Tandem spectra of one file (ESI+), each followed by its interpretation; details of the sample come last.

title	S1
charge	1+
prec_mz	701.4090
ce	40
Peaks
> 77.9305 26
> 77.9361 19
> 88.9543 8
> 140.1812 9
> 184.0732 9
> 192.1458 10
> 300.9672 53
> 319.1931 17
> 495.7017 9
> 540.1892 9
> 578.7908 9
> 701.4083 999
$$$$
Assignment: Composition C42H63KO4P+; not identified further. Another ion of the same compound would help confirm this. Eluted at 11.0 min.

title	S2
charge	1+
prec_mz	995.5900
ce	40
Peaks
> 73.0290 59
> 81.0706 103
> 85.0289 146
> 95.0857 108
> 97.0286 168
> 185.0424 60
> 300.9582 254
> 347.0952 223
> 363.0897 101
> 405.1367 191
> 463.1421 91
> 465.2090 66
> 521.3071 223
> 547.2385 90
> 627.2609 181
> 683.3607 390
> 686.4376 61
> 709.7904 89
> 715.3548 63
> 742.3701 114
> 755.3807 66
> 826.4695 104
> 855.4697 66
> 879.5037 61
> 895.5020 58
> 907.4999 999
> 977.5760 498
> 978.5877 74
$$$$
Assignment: By mass alone: 97.0286 C5H5O2+, 95.0857 C7H11+, 85.0289 C4H5O2+, 81.0706 C6H9+, 73.0290 C3H5O2+. Eluted at 11.0 min.

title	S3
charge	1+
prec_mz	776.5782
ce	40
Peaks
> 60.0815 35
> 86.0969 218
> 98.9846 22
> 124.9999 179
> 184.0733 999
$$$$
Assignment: Likely formula C42H82NO9P ([M+H]+, ion C42H83NO9P+). Class: Glycerophospholipids. Estimated probability 0.85. Eluted at 11.0 min.
Peak assignments: 86.0969: C5H12N+; 124.9999: C2H6O4P+; 184.0733: C5H15NO4P+

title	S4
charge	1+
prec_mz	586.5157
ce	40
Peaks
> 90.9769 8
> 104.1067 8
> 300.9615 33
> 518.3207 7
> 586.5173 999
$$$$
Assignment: Reads as inorganic or metal-containing ion. Estimated probability 0.65. Eluted at 11.0 min.

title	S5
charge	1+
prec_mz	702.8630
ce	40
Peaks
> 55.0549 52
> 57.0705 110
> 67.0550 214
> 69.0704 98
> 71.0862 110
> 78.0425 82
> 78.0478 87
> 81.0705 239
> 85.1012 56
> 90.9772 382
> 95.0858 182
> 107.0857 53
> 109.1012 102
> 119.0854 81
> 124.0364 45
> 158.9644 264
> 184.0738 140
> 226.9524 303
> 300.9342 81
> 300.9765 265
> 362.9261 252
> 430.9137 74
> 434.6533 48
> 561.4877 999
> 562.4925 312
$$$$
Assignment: Reads as salt cluster ion (C10O10F15Na6+). This scan alone may not settle the call. Estimated probability 0.72. The spectrum may be mixed. Eluted at 11.0 min.

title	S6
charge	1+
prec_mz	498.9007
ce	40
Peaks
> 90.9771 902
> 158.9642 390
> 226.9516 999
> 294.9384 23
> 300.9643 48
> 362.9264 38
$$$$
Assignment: Reads as salt cluster ion (C7H3O10F6Na6+). Estimated probability 0.96. Eluted at 11.0 min.

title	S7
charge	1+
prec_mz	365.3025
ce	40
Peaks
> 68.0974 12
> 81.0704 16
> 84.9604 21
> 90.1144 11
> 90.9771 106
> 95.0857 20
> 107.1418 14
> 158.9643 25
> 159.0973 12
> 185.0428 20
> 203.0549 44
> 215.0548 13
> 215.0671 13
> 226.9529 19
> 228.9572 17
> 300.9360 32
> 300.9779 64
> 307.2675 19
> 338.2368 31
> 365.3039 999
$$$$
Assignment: By mass alone: 95.0857 C7H11+, 81.0704 C6H9+. Eluted at 11.0 min.

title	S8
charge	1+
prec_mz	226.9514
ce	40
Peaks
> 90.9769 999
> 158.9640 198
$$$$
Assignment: Reads as salt cluster ion (C3HO4F3Na3+). Estimated probability 0.97. Eluted at 11.0 min.

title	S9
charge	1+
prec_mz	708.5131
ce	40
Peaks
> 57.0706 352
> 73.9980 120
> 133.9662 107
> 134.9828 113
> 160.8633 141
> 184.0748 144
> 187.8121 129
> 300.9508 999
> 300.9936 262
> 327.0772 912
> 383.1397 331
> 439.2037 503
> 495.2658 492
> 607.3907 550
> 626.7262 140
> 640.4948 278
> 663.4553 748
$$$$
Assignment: Precursor loses C2H7N to 663.4553. By mass alone: 57.0706 C4H9+. Eluted at 11.0 min.

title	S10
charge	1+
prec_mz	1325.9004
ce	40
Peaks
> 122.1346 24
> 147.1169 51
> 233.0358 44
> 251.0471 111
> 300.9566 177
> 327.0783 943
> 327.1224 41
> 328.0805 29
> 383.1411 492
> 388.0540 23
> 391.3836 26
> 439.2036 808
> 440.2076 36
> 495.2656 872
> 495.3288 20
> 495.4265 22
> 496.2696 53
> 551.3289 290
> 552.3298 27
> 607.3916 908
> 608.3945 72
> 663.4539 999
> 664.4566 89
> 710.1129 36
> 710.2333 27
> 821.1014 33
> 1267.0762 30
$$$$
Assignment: Ion formula probably C84H127O8P2+. Another ion of the same compound would help confirm this. Estimated probability 0.75. Eluted at 11.0 min.
Peak assignments: 147.1169: C11H15+; 233.0358: C12H10O3P+; 251.0471: C12H12O4P+; 327.0783: C18H16O4P+

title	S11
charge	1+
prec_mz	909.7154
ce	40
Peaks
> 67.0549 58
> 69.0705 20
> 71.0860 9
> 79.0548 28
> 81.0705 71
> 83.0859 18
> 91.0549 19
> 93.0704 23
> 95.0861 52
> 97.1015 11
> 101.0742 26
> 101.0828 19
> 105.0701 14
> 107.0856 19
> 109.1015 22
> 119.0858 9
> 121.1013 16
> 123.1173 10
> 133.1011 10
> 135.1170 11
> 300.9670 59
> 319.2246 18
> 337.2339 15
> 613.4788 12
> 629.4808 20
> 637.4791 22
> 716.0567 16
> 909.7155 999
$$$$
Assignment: Ion formula probably C55H98NaO8+. Eluted at 11.0 min.
Peak assignments: 67.0549: C5H7+; 69.0705: C5H9+; 71.0860: C5H11+; 79.0548: C6H7+; 81.0705: C6H9+; 83.0859: C6H11+; 91.0549: C7H7+; 93.0704: C7H9+; 95.0861: C7H11+; 97.1015: C7H13+; 105.0701: C8H9+; 107.0856: C8H11+; 109.1015: C8H13+; 119.0858: C9H11+; 121.1013: C9H13+; 123.1173: C9H15+; 133.1011: C10H13+; 135.1170: C10H15+; 319.2246: C18H32NaO3+; 629.4808: C39H65O6+; 637.4791: C39H66NaO5+; 909.7155: precursor

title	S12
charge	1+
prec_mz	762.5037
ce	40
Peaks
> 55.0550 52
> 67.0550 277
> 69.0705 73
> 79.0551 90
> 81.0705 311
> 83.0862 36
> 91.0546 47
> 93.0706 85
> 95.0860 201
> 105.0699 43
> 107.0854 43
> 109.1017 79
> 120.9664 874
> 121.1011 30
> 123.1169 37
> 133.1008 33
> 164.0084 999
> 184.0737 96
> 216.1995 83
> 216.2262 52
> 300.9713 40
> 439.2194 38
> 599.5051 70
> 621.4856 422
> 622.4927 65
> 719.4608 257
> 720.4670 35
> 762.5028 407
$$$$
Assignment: Composition C41H74NNaO8P+; not identified further. Class: Glycerophospholipids. This scan alone may not settle the call. Estimated probability 0.90. Eluted at 11.0 min.
Peak assignments: 55.0550: C4H7+; 67.0550: C5H7+; 69.0705: C5H9+; 79.0551: C6H7+; 81.0705: C6H9+; 91.0546: C7H7+; 93.0706: C7H9+; 95.0860: C7H11+; 105.0699: C8H9+; 107.0854: C8H11+; 109.1017: C8H13+; 164.0084: C2H8NNaO4P+; 621.4856: C39H66NaO4+; 622.4927: C35H70NNaO4P+; 719.4608: C39H69NaO8P+ (loss of C2H5N); 762.5028: precursor

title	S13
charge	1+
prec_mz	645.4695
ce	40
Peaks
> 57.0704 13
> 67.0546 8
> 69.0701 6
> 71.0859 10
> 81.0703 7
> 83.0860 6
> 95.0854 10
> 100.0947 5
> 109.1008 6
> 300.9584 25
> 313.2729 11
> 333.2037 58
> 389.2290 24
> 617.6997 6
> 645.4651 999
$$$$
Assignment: By mass alone: 109.1008 C8H13+, 95.0854 C7H11+, 83.0860 C6H11+, 81.0703 C6H9+, 71.0859 C5H11+, 69.0701 C5H9+, 67.0546 C5H7+, 57.0704 C4H9+. Eluted at 11.0 min.

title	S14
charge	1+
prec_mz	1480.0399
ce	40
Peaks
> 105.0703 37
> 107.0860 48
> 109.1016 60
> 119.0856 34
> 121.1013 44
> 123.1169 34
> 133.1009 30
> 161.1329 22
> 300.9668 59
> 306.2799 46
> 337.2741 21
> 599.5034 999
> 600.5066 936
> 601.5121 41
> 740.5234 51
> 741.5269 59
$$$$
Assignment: Composition C82H149N2O16P2+; not identified further. Another ion of the same compound would help confirm this. Some main peaks are unassigned, so the spectrum may be mixed. Eluted at 11.0 min.

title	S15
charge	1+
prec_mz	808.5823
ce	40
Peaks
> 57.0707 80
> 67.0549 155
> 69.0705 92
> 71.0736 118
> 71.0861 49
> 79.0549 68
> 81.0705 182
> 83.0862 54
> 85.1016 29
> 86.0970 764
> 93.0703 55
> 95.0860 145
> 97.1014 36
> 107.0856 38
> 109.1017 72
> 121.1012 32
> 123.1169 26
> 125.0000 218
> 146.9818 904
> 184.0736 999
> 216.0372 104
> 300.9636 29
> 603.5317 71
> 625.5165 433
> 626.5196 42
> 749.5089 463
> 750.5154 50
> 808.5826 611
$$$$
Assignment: Ion formula probably C44H84NNaO8P+. Class: Glycerophospholipids. Estimated probability 0.81. Eluted at 11.0 min.
Peak assignments: 57.0707: C4H9+; 67.0549: C5H7+; 69.0705: C5H9+; 71.0861: C5H11+; 79.0549: C6H7+; 81.0705: C6H9+; 83.0862: C6H11+; 86.0970: C5H12N+; 93.0703: C7H9+; 95.0860: C7H11+; 109.1017: C8H13+; 146.9818: C2H5NaO4P+; 603.5317: C37H72NaO4+; 749.5089: C41H75NaO8P+ (loss of C3H9N); 808.5826: precursor

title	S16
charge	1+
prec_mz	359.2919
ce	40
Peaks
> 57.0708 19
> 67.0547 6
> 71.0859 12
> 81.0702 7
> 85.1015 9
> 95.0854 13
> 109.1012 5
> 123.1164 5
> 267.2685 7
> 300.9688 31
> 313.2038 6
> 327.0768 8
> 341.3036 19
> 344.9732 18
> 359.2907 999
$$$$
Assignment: By mass alone: 123.1164 C9H15+, 109.1012 C8H13+, 95.0854 C7H11+, 85.1015 C6H13+, 81.0702 C6H9+, 71.0859 C5H11+, 67.0547 C5H7+. Eluted at 11.0 min.

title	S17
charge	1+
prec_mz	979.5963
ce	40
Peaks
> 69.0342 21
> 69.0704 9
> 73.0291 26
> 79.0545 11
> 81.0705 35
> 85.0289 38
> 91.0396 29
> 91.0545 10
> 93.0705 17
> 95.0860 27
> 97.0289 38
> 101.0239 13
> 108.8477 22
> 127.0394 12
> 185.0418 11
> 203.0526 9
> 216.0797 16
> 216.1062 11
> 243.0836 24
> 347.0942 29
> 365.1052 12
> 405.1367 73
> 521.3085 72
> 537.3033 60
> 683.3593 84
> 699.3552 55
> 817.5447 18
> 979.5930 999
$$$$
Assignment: Precursor loses C6H10O5 to 817.5447. By mass alone: 127.0394 C6H7O3+, 101.0239 C4H5O3+, 97.0289 C5H5O2+, 95.0860 C7H11+, 93.0705 C7H9+, 91.0545 C7H7+, 91.0396 C3H7O3+, 85.0289 C4H5O2+, 81.0705 C6H9+, 79.0545 C6H7+, 73.0291 C3H5O2+, 69.0704 C5H9+, 69.0342 C4H5O+. Eluted at 11.0 min.

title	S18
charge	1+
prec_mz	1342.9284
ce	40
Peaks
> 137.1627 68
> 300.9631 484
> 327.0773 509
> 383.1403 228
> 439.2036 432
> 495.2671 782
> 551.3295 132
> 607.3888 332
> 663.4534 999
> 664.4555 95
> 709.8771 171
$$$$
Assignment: Composition C84H130NO8P2+; not identified further. Another ion of the same compound would help confirm this. Eluted at 11.0 min.

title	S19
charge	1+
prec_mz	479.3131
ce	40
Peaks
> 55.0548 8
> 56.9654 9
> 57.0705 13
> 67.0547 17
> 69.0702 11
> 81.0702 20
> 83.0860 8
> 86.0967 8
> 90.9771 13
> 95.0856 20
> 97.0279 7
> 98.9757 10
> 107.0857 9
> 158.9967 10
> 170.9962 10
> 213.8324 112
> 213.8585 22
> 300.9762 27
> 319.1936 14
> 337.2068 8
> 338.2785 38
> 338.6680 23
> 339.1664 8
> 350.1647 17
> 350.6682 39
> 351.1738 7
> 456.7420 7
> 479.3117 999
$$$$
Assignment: Composition C24H48O7P+; not identified further. Another ion of the same compound would help confirm this. Eluted at 11.0 min.

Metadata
Organism: Triticum aestivum
MS platform: Thermo Q Exactive HF-X Orbitrap
Run details: extract: 80% methanol; material: grain; strain: Zhengmai 7698; method: positive polarity, C18; chromatography: Reversed phase; Thermo Hypersil GOLD C18 (100 x 2.1mm, 1.9um); cultivar: ZM7698
Title: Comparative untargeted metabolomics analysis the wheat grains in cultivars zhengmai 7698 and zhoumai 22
